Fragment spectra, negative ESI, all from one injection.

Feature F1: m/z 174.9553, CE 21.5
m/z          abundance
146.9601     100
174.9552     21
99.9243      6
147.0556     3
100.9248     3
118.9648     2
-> Likely inorganic or metal-containing ion. Eluted at 716 s.

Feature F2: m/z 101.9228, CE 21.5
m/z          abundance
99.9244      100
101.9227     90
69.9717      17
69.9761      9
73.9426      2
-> Likely inorganic or metal-containing ion. The spectrum may be mixed. Eluted at 716 s.

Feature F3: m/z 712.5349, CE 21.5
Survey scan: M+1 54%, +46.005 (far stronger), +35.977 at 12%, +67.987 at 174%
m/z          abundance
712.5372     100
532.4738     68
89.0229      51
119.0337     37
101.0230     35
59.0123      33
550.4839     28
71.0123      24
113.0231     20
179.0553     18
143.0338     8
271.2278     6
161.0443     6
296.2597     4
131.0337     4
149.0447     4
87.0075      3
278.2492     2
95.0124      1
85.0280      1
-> Composition C40H74NO9-; not identified further. Eluted at 714 s.

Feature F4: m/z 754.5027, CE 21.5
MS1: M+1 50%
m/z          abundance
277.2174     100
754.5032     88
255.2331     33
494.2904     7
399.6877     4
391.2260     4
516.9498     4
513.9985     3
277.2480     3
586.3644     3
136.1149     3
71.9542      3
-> Ion C41H73NO9P-, likely [M-H]- of C41H74NO9P; structure open. Class: Glycerophospholipids. Eluted at 714 s.
Structure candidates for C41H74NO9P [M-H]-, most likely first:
0.08 CCC=CCC=CCC=CCCCCCCCC(=O)OC(COC(=O)CCCCCCCCCCCCCCC)COP(=O)(O)OCCNC(C)=O (in silico)
0.05 CCC=CCC=CCC=CCCCCCCCC(=O)OCC(COP(=O)(O)OCCNC(=O)CCCCC)OC(=O)CCCCCCCCCCC
0.87 none of these
Assigned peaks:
255.2331 C16H31O2-
277.2174 C18H29O2-
754.5032 C41H73NO9P- (precursor)

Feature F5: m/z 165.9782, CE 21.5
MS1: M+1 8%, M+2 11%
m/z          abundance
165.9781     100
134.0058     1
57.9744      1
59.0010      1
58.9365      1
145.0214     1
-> Likely inorganic or metal-containing ion. A better scan would help confirm this. Eluted at 715 s.

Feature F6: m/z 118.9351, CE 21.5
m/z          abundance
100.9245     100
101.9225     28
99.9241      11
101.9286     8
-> Likely inorganic or metal-containing ion. The spectrum may be mixed. Eluted at 716 s.

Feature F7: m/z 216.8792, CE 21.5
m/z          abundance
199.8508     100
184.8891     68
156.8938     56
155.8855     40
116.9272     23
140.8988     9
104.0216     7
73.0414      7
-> Likely inorganic or metal-containing ion. The spectrum may be mixed. Eluted at 714 s.

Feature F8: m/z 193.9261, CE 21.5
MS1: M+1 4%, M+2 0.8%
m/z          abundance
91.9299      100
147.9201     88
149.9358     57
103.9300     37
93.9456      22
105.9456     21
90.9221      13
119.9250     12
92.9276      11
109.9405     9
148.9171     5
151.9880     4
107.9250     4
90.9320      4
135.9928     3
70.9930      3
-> Likely inorganic or metal-containing ion. Eluted at 714 s.

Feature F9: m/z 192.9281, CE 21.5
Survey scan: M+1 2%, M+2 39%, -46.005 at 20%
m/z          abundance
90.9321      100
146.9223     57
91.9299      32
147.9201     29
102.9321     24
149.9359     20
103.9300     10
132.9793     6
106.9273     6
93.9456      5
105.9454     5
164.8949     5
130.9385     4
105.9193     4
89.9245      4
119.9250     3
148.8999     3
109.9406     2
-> Likely inorganic or metal-containing ion. Eluted at 714 s.

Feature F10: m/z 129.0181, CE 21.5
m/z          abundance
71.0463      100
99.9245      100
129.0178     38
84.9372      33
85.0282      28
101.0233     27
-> Likely inorganic or metal-containing ion. A better scan would help confirm this. The spectrum may be mixed. Eluted at 715 s.

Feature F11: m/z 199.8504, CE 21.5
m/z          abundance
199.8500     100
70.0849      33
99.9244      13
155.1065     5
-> Likely inorganic or metal-containing ion. A better scan would help confirm this. Eluted at 715 s.

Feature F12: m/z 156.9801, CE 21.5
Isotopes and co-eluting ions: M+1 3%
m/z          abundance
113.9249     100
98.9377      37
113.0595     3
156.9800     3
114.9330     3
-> Likely inorganic or metal-containing ion. Eluted at 714 s.

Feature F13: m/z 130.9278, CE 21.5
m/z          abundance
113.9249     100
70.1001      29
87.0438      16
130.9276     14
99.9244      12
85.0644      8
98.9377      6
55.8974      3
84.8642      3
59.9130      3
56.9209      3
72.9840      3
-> Likely inorganic or metal-containing ion. Eluted at 716 s.

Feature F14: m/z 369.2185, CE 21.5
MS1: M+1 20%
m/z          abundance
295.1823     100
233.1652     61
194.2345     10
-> Tentative composition C22H29N2O3-. Eluted at 714 s.
Assigned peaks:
233.1652 C14H21N2O-
295.1823 C19H23N2O- (C3H6O2 lost)

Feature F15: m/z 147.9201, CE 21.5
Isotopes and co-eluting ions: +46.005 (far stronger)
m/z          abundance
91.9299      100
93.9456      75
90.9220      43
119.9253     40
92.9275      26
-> Likely inorganic or metal-containing ion. Eluted at 717 s.

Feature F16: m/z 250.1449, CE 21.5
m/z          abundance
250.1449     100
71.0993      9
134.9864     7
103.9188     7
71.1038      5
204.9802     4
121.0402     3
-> Likely inorganic or metal-containing ion. A better scan would help confirm this. Eluted at 717 s.

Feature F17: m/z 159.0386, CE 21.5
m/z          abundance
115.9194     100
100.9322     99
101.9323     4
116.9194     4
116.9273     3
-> Likely inorganic or metal-containing ion. The spectrum may be mixed. Eluted at 717 s.

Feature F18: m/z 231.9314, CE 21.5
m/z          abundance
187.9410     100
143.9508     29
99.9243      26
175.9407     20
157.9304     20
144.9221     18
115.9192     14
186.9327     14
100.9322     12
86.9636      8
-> Likely inorganic or metal-containing ion. The spectrum may be mixed. Eluted at 716 s.

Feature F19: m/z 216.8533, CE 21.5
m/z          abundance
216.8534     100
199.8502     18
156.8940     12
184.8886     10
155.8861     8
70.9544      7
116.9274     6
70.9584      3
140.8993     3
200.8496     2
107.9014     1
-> Likely inorganic or metal-containing ion. Eluted at 717 s.

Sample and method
Organism or sample type: Solanum lycopersicum
Mass spectrometer: Thermo Q Exactive Plus Orbitrap
Preparation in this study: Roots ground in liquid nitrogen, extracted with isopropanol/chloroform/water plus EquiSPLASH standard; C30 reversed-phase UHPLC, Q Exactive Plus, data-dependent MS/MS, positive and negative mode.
Sample metadata: material: roots; strain: Moneymaker; method: C30 reversed phase, negative mode; treatment: hypoxia (48 h waterlogging); extract: isopropanol/chloroform/methanol lipid extraction
Dataset: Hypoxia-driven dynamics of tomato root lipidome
